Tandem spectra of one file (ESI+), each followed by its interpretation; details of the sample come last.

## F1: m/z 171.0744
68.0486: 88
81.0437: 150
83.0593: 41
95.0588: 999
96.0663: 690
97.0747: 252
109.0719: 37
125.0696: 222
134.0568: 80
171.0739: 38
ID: Tentatively 1-methyl-5-imidazolelactic acid, Cn1cncc1CC(O)C(=O)O (C7H10N2O3, [M+H]+). Likely class: Azoles. Eluted at 0.3 min.
Ranked candidates for C7H10N2O3 [M+H]+: 1-methyl-5-imidazolelactic acid, Cn1cncc1CC(O)C(=O)O, p=62% | 2-hydroxy-3-(1-methylimidazol-4-yl)propanoic acid, Cn1cnc(CC(O)C(=O)O)c1, p=7% | other, p=31%
Peak assignments: 68.0486 = C4H6N+ (loss of C3H5NO3) | 81.0437 = C4H5N2+ (loss of C3H6O3) | 83.0593 = C4H7N2+ (loss of C3H4O3) | 95.0588 = C5H7N2+ (loss of C2H4O3) | 97.0747 = C5H9N2+ (loss of C2H2O3) | 125.0696 = C6H9N2O+ (loss of CH2O2) | 171.0739 = C7H11N2O3+ (precursor)

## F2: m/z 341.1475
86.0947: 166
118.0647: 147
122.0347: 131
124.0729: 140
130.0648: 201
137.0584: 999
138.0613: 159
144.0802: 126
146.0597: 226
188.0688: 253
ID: [M+H]+ of C19H20N2O4, probably COc1cc(CNC(Cc2c[nH]c3ccccc23)C(=O)O)ccc1O. Eluted at 3.1 min.
Ranked candidates for C19H20N2O4 [M+H]+: COc1cc(CNC(Cc2c[nH]c3ccccc23)C(=O)O)ccc1O, p=78% | other, p=22%
Peak assignments: 86.0947 = C5H12N+ | 118.0647 = C8H8N+ (*c1c[nH]c2ccccc12) | 122.0347 = C7H6O2+• | 130.0648 = C9H8N+ indolylmethyl (quinolinium) | 137.0584 = C8H9O2+ (*Cc1ccc(O)c(OC)c1) | 144.0802 = C10H10N+ (loss of C9H11NO4) | 146.0597 = C9H8NO+ (loss of C10H13NO3) | 188.0688 = C11H10NO2+ (*C(Cc1c[nH]c2ccccc12)C(=O)O)

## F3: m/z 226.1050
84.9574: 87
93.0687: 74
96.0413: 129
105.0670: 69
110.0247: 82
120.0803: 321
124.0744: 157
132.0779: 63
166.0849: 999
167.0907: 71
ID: Small ions: 120.0803 C8H10N+, 93.0687 C7H9+. Often a marker: 120.0803 (phenylalanine immonium); isomers are possible. Candidate ion formulas, none certain: C11H16NO4+, score 0.25. Eluted at 3.1 min.

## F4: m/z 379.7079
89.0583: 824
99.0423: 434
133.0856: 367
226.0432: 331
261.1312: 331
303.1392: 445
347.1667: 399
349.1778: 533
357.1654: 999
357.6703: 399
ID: Small ions: 89.0583 C4H9O2+. Often a marker: 89.0583 (polyethylene glycol unit); isomers are possible. Eluted at 3.5 min.

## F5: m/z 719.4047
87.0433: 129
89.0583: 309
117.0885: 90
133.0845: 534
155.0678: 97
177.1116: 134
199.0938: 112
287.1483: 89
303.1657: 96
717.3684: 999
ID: Small ions: 89.0583 C4H9O2+, 87.0433 C4H7O2+. Often a marker: 89.0583 (polyethylene glycol unit); isomers are possible. Eluted at 3.5 min.

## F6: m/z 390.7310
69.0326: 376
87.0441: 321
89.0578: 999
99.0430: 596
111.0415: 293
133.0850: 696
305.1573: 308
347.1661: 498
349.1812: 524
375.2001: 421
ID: Small ions: 89.0578 C4H9O2+, 87.0441 C4H7O2+. Often a marker: 89.0578 (polyethylene glycol unit); isomers are possible. Eluted at 3.6 min.

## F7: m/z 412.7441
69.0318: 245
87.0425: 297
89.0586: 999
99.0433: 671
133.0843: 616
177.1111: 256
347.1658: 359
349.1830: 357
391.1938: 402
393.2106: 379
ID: Small ions: 89.0586 C4H9O2+, 87.0425 C4H7O2+. Often a marker: 89.0586 (polyethylene glycol unit); isomers are possible. Eluted at 3.7 min.

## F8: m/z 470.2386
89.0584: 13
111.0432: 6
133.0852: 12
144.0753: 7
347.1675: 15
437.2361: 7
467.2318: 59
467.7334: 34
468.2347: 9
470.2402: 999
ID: Small ions: 133.0852 C6H13O3+, 89.0584 C4H9O2+. Often a marker: 133.0852 (polyethylene glycol unit), 89.0584 (polyethylene glycol unit); isomers are possible. Eluted at 3.7 min.

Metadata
Sample origin: Homo sapiens
Mass spectrometer: maXis
Preparation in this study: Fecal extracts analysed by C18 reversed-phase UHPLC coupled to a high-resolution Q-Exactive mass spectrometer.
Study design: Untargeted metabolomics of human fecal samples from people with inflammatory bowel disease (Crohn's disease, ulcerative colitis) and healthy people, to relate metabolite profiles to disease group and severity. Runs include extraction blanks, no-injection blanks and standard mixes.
Run details: clinical group: ulcerative colitis; material: feces
Data set: IBD Severity Part 2 Human Samples
